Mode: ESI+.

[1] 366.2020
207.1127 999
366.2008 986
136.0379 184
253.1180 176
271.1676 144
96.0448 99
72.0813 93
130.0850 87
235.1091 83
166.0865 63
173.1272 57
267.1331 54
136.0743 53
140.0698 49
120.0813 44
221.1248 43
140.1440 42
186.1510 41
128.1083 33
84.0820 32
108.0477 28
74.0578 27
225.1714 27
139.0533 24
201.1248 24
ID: C18H28N3O5+; most likely C18H27N3O5 as [M+H]+. No structure assigned. RT 9.0 min.
Peak assignments: m/z 366.2008 C18H28N3O5+ precursor | m/z 271.1676 C16H21N3O+• | m/z 267.1331 C13H19N2O4+ | m/z 253.1180 C12H17N2O4+ | m/z 235.1091 C12H15N2O3+ | m/z 207.1127 C11H15N2O2+ | m/z 166.0865 C9H12NO2+ | m/z 140.1440 C9H18N+ | m/z 140.0698 C7H10NO2+ | m/z 120.0813 C8H10N+ | m/z 96.0448 C5H6NO+ | m/z 72.0813 C4H10N+
Possible structures for C18H27N3O5 [M+H]+ (probability): CCC(C)C(NC(=O)C(Cc1ccc(O)cc1)NC(=O)CCN)C(=O)O, p=0.18 | Ala-Tyr-Ile, CCC(C)C(NC(=O)C(Cc1ccc(O)cc1)NC(=O)C(C)N)C(=O)O, p=0.11 | Ser-Phe-Ile, CCC(C)C(NC(=O)C(Cc1ccccc1)NC(=O)C(N)CO)C(=O)O, p=0.06 | Tyr-Ala-Leu, CC(C)CC(NC(=O)C(C)NC(=O)C(N)Cc1ccc(O)cc1)C(=O)O, p=0.05 | Ala-Tyr-Leu, CC(C)CC(NC(=O)C(Cc1ccc(O)cc1)NC(=O)C(C)N)C(=O)O, p=0.04 | not listed, p=0.56

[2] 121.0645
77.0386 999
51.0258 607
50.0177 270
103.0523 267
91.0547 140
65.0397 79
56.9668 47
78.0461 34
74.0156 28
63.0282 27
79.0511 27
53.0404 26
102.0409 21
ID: Precursor loses CH2O to 91.0547. Low-mass fragments fit 91.0547 C7H7+, 77.0386 C6H5+, 65.0397 C5H5+. No formula scored well. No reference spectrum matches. RT 9.0 min.

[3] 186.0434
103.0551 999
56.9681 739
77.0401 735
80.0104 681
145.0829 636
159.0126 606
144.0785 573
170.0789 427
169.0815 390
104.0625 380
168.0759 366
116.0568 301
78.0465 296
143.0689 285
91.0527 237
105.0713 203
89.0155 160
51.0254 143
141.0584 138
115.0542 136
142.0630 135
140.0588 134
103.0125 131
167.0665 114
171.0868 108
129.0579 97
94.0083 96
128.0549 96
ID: No formula scored well. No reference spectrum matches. RT 9.0 min.

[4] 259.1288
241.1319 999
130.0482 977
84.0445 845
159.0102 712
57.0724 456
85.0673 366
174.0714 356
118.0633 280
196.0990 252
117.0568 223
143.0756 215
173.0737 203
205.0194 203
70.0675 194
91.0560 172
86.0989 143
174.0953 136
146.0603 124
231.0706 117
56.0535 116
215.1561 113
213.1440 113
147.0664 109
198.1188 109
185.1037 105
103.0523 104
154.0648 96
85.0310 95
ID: Low-mass fragments fit 84.0445 C4H6NO+. Commonly read as 84.0445 (glutamate or glutamine fragment), though other structures fit. No formula scored well. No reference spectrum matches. RT 9.0 min.

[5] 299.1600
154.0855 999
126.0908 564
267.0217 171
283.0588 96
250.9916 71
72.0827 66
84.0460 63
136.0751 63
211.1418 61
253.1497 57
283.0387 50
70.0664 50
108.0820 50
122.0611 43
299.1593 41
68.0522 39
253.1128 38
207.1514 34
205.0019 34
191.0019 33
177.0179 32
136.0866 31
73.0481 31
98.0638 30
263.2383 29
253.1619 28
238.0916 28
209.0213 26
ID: Low-mass fragments fit 70.0664 C4H8N+. Candidate ion formulas, none certain: C14H23N2O5+ (44% of fragment height). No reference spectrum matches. RT 9.0 min.

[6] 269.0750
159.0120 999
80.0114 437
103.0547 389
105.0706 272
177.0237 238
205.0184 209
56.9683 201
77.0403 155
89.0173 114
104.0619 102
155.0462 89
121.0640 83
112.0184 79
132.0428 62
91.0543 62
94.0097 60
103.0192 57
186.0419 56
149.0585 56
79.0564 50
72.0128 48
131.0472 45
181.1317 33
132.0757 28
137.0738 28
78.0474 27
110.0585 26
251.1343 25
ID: Low-mass fragments fit 105.0706 C8H9+, 103.0547 C8H7+, 91.0543 C7H7+. No formula scored well. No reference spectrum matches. RT 9.1 min.

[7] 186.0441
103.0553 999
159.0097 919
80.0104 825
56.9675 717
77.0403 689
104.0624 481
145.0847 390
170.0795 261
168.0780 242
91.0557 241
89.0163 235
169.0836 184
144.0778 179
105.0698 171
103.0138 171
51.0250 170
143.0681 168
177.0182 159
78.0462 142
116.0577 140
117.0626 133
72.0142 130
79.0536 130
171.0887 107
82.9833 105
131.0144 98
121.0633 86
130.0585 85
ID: No formula scored well. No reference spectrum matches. RT 9.1 min.

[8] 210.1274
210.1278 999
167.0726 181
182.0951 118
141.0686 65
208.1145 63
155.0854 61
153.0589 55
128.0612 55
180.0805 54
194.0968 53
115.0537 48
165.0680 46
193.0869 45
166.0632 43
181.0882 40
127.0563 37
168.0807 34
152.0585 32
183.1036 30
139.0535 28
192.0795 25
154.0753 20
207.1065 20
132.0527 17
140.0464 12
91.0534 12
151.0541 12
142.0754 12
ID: C15H16N+; most likely C15H15N as [M+H]+. No structure assigned. RT 9.1 min.
Peak assignments: m/z 210.1278 C15H16N+ precursor | m/z 194.0968 C14H12N+ | m/z 183.1036 C13H13N+• | m/z 181.0882 C13H11N+• | m/z 180.0805 C13H10N+ | m/z 168.0807 C12H10N+ | m/z 167.0726 C12H9N+• | m/z 155.0854 C12H11+ | m/z 151.0541 C12H7+ | m/z 139.0535 C11H7+ | m/z 128.0612 C10H8+• | m/z 115.0537 C9H7+ | m/z 91.0534 C7H7+

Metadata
Source given for the study: vinegar
MS platform: Agilent 5977B,  TripleTOF5600
This injection: material: commercial vinegar
Project: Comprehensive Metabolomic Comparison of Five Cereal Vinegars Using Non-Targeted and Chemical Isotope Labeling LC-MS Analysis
Keywords: GC-MS, LC-MS
